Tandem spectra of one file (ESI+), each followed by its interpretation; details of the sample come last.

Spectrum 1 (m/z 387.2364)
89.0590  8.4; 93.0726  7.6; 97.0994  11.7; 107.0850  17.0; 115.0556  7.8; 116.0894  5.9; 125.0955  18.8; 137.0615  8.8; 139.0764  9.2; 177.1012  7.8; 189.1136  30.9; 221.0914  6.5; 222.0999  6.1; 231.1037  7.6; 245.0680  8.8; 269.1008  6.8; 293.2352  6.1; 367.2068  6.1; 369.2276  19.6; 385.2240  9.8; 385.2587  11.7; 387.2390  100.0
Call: Best ion formula, uncertain: C20H35O7+. This scan alone may not settle the call. Eluted at 4.0 min.

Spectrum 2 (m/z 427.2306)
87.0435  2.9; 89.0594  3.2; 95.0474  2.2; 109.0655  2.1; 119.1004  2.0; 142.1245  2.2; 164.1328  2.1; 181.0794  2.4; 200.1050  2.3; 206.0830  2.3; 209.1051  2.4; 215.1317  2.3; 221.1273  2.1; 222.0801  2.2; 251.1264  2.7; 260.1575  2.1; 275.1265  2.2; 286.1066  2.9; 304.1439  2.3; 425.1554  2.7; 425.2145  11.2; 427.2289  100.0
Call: Best ion formula, uncertain: C20H36NaO8+. This scan alone may not settle the call. Eluted at 4.0 min.

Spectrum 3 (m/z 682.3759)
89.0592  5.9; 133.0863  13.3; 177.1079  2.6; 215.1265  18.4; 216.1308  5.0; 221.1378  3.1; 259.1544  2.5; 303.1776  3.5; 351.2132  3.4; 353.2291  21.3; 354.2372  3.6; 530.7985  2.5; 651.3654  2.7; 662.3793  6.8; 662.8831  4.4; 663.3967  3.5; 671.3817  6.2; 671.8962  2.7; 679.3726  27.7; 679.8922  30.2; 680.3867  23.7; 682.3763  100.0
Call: By mass alone: 133.0863 C6H13O3+, 89.0592 C4H9O2+. Commonly read as 133.0863 (polyethylene glycol unit), 89.0592 (polyethylene glycol unit), though other structures fit. Eluted at 4.1 min.

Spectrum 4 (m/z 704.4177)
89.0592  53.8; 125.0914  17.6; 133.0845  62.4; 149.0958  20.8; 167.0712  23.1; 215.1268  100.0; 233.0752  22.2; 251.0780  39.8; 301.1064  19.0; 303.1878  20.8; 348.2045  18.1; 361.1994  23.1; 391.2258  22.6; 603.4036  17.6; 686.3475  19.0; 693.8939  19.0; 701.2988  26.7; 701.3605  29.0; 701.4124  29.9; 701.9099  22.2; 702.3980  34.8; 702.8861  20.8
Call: By mass alone: 149.0958 C10H13O+, 89.0592 C4H9O2+. Commonly read as 89.0592 (polyethylene glycol unit), though other structures fit. Eluted at 4.1 min.

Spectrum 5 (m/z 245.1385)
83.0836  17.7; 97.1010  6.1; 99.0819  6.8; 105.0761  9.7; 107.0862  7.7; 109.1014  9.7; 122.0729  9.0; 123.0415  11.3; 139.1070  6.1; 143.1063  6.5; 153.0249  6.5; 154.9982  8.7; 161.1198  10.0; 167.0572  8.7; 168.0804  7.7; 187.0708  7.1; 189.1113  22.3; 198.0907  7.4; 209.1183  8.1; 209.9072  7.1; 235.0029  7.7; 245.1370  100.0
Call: Composition C12H21O5+; not identified further. This scan alone may not settle the call. Eluted at 4.1 min.

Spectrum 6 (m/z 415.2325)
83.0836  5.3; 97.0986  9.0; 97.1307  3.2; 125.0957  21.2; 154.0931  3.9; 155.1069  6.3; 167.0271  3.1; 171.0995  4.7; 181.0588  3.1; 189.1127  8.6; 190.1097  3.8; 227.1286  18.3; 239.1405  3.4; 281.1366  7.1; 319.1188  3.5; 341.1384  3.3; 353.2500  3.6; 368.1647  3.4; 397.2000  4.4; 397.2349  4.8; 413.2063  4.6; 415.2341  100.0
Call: Best ion formula, uncertain: C21H35O8+. This scan alone may not settle the call. Eluted at 4.2 min.

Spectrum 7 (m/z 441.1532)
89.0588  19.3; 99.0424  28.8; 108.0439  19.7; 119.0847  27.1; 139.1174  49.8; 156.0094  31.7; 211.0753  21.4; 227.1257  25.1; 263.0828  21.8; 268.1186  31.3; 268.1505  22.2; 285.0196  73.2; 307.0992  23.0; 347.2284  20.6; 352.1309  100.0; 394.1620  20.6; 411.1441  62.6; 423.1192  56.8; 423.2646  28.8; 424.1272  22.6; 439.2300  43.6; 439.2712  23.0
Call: Mass differences fit NH3 to 424.1272. By mass alone: 119.0847 C9H11+, 89.0588 C4H9O2+. Commonly read as 89.0588 (polyethylene glycol unit), though other structures fit. Eluted at 4.2 min.

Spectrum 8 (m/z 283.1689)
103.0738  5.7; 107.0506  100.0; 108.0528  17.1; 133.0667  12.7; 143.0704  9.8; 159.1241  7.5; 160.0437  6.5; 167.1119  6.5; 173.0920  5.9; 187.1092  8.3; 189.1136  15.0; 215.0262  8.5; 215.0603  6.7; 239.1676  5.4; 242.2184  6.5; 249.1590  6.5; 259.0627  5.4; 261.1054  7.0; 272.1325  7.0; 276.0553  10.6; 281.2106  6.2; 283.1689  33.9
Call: Best ion formula, uncertain: C19H23O2+. This scan alone may not settle the call. Eluted at 4.2 min.

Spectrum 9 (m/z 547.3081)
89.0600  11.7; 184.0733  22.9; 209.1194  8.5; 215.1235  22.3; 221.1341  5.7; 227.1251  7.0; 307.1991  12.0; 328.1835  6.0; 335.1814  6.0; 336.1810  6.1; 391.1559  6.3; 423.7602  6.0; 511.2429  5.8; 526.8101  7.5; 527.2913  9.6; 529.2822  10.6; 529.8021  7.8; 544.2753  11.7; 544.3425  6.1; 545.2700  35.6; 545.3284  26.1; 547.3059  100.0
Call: By mass alone: 89.0600 C4H9O2+. Commonly read as 89.0600 (polyethylene glycol unit), though other structures fit. Eluted at 4.2 min.

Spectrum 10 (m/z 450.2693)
97.1051  10.2; 125.0938  17.8; 171.0964  6.6; 189.1115  15.3 [C9H17O4+]; 202.0858  8.2 [C12H12NO2+]; 227.1267  100.0 [C12H19O4+]; 228.1341  10.6; 231.0551  5.1; 245.0667  10.7; 245.1359  66.9; 246.1492  12.4 [C15H20NO2+]; 249.1105  5.5; 301.0909  5.8; 307.1396  6.9 [C13H23O8+]; 352.1716  8.9; 397.2199  16.8 [C21H33O7+ (2 H2O + NH3 lost)]; 398.2269  8.8; 415.2312  95.9 [C21H35O8+ (H2O + NH3 lost)]; 416.2332  14.1; 417.2378  5.4; 433.2515  7.8; 447.2379  6.2
Call: Best ion formula, uncertain: C21H40NO9+. Eluted at 4.2 min.

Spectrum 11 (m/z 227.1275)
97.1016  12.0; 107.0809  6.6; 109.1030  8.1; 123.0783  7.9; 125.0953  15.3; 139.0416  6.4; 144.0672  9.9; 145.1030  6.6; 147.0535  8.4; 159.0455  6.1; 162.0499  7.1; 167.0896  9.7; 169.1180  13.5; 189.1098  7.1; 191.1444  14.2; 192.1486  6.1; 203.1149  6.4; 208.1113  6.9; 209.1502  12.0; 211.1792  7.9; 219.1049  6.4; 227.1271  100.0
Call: Best ion formula, uncertain: C12H19O4+. May be an in-source fragment. Eluted at 4.2 min.

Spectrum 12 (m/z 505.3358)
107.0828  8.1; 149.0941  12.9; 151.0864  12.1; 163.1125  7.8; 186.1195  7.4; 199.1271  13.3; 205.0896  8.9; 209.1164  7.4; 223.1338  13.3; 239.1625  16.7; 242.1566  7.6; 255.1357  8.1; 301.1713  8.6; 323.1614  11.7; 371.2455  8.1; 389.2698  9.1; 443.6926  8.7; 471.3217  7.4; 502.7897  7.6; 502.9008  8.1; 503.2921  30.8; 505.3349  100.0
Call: Best ion formula, uncertain: C24H50NaO9+. This ion alone may not settle the call. Eluted at 4.2 min.

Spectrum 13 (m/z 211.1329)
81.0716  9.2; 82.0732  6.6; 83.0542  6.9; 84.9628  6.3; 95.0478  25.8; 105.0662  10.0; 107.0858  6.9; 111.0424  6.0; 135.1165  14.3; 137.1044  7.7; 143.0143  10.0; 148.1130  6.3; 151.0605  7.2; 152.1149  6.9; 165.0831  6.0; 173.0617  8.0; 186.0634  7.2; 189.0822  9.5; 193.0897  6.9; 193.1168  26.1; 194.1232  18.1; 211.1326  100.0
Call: Composition C12H19O3+; not identified further. Eluted at 4.3 min.

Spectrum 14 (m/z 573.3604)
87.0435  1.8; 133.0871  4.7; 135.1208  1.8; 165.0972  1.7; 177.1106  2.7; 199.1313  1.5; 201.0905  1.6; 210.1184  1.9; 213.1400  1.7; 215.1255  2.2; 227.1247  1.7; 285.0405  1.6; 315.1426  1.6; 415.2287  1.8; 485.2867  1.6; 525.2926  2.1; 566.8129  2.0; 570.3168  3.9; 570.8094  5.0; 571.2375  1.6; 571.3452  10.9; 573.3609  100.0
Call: By mass alone: 87.0435 C4H7O2+. Eluted at 4.3 min.

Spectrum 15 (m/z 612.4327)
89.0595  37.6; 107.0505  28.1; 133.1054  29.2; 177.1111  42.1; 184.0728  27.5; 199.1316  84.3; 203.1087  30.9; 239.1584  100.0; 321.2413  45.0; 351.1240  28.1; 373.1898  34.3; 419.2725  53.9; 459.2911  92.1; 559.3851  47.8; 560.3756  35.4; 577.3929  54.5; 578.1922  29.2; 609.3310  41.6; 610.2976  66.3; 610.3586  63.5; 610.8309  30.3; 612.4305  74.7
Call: Best ion formula, uncertain: C30H62NO11+. This ion alone may not settle the call. Eluted at 4.3 min.

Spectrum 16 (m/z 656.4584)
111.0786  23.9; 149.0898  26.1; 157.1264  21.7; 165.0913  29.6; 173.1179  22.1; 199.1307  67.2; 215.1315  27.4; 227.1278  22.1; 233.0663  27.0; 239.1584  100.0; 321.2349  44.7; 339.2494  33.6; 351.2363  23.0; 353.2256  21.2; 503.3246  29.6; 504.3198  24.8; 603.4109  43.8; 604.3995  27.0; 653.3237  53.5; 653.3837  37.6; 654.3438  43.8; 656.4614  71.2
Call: By mass alone: 165.0913 C10H13O2+. Eluted at 4.3 min.

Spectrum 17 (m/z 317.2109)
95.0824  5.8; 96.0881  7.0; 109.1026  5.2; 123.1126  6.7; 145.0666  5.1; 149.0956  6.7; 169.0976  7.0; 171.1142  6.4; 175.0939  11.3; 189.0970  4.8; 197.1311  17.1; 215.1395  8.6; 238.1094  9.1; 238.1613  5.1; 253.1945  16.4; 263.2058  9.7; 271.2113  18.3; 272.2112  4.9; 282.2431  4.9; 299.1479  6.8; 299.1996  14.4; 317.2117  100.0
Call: C20H29O3+; most likely C20H28O3 as [M+H]+. No structure assigned. Eluted at 4.3 min.

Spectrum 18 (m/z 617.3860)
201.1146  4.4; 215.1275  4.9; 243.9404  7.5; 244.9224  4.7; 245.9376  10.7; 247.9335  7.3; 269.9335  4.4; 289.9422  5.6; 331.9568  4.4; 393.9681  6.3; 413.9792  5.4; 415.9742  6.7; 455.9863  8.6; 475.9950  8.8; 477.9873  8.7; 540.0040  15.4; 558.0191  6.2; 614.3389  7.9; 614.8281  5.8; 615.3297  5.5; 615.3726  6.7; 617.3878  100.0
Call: Best ion formula, uncertain: C30H58NaO11+. This scan alone may not settle the call. Eluted at 4.3 min.

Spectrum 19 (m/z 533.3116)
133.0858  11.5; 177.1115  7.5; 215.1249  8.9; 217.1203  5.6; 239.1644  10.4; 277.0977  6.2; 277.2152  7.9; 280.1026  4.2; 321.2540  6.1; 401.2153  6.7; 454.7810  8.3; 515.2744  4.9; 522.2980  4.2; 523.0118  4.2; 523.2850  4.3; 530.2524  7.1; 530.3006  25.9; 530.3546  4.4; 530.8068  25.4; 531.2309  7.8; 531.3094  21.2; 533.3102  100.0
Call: Best ion formula, uncertain: C30H45O8+. This scan alone may not settle the call. Eluted at 4.3 min.

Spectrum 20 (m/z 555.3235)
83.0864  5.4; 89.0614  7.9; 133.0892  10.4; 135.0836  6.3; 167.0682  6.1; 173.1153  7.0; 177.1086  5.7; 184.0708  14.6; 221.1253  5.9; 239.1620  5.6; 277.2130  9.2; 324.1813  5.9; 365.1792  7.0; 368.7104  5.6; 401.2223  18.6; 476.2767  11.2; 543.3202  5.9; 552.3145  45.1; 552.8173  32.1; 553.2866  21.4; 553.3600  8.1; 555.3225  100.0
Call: Unassigned. Eluted at 4.3 min.

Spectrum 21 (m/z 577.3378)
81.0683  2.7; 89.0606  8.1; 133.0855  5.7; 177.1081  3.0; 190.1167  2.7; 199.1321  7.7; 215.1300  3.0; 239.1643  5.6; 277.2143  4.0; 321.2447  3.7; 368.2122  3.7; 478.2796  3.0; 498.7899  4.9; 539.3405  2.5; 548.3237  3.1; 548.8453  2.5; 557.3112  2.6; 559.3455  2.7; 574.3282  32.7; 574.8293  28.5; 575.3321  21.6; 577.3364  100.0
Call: Best ion formula, uncertain: C32H49O9+. This scan alone may not settle the call. Eluted at 4.4 min.

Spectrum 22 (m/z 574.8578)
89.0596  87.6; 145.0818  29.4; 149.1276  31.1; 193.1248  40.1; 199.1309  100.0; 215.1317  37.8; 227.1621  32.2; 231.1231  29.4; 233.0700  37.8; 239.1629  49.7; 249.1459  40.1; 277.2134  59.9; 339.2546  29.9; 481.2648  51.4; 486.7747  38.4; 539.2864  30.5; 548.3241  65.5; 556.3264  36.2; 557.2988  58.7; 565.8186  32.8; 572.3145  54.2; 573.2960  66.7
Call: By mass alone: 149.1276 C6H17N2O2+, 89.0596 C4H9O2+. Commonly read as 89.0596 (polyethylene glycol unit), though other structures fit. Eluted at 4.4 min.
